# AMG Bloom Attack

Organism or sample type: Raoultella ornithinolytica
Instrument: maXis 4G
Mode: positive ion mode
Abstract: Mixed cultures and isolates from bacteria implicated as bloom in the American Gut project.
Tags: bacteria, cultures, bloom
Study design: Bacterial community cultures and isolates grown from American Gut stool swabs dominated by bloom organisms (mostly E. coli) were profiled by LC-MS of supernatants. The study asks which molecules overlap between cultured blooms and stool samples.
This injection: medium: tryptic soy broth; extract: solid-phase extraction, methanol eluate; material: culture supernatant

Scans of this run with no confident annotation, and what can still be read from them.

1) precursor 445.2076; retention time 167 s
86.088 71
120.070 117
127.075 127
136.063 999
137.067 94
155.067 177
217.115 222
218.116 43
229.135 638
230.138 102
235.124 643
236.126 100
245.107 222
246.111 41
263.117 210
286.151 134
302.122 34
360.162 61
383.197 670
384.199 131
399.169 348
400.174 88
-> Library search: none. No formula scored well.

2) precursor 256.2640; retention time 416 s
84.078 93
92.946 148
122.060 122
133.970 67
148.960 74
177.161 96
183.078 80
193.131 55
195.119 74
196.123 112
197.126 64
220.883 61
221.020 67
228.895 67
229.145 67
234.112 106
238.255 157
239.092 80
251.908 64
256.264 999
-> Best ion formula, uncertain: C16H34NO+. A better scan would help confirm this.

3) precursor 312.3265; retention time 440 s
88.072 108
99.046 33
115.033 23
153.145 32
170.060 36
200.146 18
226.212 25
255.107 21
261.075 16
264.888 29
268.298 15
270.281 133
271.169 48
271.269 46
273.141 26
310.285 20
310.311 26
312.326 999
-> Best ion formula, uncertain: C20H42NO+. A better scan would help confirm this.

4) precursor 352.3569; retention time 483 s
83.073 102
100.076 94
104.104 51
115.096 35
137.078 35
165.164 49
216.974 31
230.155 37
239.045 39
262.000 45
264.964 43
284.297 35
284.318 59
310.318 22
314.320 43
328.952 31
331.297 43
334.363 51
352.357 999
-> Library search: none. No formula scored well. Fragments with one fitting formula: 165.164 C12H21+, 115.096 C4H11N4+.
